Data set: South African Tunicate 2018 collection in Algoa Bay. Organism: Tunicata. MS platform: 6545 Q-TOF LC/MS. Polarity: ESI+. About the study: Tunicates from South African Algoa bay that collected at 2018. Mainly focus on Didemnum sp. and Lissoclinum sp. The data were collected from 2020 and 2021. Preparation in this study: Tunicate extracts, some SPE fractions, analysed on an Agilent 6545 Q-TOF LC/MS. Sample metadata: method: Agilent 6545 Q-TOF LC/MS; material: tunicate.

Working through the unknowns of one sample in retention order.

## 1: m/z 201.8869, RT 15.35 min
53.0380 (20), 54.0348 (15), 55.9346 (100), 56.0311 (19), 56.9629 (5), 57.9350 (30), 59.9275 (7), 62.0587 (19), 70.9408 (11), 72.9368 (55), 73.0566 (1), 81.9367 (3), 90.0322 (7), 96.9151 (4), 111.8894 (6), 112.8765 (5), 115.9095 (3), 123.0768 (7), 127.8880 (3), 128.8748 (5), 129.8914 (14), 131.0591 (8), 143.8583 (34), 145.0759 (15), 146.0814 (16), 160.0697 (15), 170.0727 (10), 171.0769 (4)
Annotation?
Likely inorganic or metal-containing ion. A better scan would help confirm this. (p = 0.78)

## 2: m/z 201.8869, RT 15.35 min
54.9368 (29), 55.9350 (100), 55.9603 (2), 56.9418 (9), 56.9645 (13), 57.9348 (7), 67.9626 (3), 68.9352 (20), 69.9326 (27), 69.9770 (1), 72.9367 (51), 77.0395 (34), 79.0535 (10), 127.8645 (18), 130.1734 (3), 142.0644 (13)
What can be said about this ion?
Likely inorganic or metal-containing ion. (p = 0.65)

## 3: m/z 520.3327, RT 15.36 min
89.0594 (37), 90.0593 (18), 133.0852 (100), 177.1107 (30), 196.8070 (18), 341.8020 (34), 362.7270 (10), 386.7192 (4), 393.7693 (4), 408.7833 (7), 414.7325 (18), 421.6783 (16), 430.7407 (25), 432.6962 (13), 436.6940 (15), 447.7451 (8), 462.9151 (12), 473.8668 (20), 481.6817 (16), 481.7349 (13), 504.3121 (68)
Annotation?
Fragment formulas: 133.0852 C6H13O3+, 89.0594 C4H9O2+. [M+NH4]+ of C22H46O12, probably undecaethylene glycol, OCCOCCOCCOCCOCCOCCOCCOCCOCCOCCOCCO.

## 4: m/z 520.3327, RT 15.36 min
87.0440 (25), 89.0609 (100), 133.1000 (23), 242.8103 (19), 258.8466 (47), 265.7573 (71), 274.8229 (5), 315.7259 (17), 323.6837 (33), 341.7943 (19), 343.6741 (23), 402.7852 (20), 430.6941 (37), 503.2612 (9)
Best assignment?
Best ion formula, uncertain: C22H50NO12+. Much of the strong signal is not assigned to this ion.

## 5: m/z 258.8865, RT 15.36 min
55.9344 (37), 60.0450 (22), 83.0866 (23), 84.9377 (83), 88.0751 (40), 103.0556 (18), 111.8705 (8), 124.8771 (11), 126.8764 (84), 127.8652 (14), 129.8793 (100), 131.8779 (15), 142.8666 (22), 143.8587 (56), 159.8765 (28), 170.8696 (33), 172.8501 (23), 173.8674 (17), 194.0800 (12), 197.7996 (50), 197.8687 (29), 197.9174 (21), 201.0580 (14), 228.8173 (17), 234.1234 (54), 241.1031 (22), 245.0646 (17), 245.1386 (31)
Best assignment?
Likely inorganic or metal-containing ion. A better scan would help confirm this. (p = 0.59)

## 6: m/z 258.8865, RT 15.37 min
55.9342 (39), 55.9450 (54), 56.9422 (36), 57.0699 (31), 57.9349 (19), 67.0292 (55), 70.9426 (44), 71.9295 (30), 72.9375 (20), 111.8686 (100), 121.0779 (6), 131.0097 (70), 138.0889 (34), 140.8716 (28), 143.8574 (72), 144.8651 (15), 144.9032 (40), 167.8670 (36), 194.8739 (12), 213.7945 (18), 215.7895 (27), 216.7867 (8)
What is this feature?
Likely inorganic or metal-containing ion. (p = 0.65)

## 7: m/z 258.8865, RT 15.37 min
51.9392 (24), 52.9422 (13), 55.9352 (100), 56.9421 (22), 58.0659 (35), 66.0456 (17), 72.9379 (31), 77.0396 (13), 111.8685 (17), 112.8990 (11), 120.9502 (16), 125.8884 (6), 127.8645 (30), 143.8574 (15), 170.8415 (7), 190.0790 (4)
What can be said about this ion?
Likely inorganic or metal-containing ion. (p = 0.65)

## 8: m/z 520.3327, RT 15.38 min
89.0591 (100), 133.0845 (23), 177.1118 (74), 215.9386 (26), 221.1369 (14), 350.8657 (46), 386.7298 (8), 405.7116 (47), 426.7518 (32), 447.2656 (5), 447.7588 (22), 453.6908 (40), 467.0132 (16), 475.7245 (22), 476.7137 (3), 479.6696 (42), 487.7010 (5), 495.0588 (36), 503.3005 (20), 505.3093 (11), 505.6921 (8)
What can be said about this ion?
Assigned ions: 177.1118 C8H17O4+, 89.0591 C4H9O2+. [M+NH4]+ of C22H46O12, probably undecaethylene glycol, OCCOCCOCCOCCOCCOCCOCCOCCOCCOCCOCCO. Much of the strong signal is not assigned to this ion.

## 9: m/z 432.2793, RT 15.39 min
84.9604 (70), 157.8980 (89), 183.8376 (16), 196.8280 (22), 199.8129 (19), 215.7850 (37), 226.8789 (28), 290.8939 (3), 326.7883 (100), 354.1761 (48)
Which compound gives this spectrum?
Best ion formula, uncertain: C18H42NO10+. A better scan would help confirm this. Much of the strong signal is not assigned to this ion.

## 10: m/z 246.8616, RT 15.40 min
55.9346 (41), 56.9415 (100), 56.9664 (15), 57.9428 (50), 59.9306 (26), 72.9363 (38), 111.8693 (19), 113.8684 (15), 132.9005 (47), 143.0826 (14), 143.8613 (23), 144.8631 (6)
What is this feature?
Likely inorganic or metal-containing ion. (p = 0.80)

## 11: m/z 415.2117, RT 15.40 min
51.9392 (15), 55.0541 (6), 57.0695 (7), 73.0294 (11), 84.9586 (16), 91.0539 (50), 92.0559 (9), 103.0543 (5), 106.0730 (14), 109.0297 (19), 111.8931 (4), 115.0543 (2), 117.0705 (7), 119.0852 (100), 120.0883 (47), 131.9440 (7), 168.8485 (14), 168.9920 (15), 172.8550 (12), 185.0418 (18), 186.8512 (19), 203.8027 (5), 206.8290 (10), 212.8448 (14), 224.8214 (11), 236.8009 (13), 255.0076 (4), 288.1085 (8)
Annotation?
Assigned ions: 119.0852 C9H11+, 117.0705 C9H9+, 91.0539 C7H7+, 73.0294 C3H5O2+, 57.0695 C4H9+, 55.0541 C4H7+. Ion formula C24H31O6+; adduct and structure open. Much of the strong signal is not assigned to this ion.

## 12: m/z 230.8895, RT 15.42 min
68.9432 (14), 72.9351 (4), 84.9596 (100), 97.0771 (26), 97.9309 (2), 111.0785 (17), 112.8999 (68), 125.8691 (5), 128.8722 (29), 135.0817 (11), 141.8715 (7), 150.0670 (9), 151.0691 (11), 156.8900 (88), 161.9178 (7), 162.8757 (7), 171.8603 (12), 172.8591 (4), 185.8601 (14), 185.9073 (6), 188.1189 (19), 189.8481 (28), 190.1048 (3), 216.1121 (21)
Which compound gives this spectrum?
Likely inorganic or metal-containing ion. (p = 0.65)

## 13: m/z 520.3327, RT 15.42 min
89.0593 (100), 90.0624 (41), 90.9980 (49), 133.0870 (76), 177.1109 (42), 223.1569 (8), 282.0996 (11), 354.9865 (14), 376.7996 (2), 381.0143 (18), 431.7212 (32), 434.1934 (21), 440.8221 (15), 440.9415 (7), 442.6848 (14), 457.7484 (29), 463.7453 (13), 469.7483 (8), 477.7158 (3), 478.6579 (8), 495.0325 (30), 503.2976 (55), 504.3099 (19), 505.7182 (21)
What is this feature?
Fragments: 133.0870 C6H13O3+, 89.0593 C4H9O2+. [M+NH4]+ of C22H46O12, probably undecaethylene glycol, OCCOCCOCCOCCOCCOCCOCCOCCOCCOCCOCCO.

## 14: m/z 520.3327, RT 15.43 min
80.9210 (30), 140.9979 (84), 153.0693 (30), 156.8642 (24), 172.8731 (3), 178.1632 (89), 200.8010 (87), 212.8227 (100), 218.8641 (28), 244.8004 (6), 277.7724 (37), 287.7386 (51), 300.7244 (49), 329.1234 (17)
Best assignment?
Ion formula C22H50NO12+; adduct and structure open. A better scan would help confirm this. Much of the strong signal is not assigned to this ion.

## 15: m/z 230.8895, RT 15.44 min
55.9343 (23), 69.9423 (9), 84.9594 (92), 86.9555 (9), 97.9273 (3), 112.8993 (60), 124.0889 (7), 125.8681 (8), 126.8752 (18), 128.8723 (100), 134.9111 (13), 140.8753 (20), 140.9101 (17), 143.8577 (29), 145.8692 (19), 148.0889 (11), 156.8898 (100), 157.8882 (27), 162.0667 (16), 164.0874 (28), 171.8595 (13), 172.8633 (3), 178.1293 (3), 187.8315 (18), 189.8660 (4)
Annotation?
Best ion formula, uncertain: C4HBrNaO5+. Much of the strong signal is not assigned to this ion.

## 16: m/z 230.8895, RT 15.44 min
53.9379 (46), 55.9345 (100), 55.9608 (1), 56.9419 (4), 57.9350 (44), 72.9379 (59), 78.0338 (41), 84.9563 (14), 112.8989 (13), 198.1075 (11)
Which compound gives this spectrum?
Likely inorganic or metal-containing ion. (p = 0.80)

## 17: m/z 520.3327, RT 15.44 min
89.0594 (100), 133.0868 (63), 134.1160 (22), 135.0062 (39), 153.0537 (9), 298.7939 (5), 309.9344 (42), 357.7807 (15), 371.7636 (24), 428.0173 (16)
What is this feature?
Fragment formulas: 133.0868 C6H13O3+, 89.0594 C4H9O2+. [M+NH4]+ of C22H46O12, probably undecaethylene glycol, OCCOCCOCCOCCOCCOCCOCCOCCOCCOCCOCCO. (p = 0.83).
Structure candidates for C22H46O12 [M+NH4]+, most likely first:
undecaethylene glycol, OCCOCCOCCOCCOCCOCCOCCOCCOCCOCCOCCO 0.83
something else 0.17

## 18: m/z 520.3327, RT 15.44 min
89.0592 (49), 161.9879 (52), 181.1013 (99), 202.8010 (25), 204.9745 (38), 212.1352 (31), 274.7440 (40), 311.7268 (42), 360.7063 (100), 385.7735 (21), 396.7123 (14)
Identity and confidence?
Main product ions: 181.1013 C14H13+, 89.0592 C4H9O2+. Best ion formula, uncertain: C22H50NO12+. Much of the strong signal is not assigned to this ion.

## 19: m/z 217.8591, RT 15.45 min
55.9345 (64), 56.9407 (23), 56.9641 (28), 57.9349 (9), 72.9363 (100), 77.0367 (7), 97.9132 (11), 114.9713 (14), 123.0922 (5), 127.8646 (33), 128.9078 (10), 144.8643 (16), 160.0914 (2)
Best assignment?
Likely inorganic or metal-containing ion. (p = 0.80)
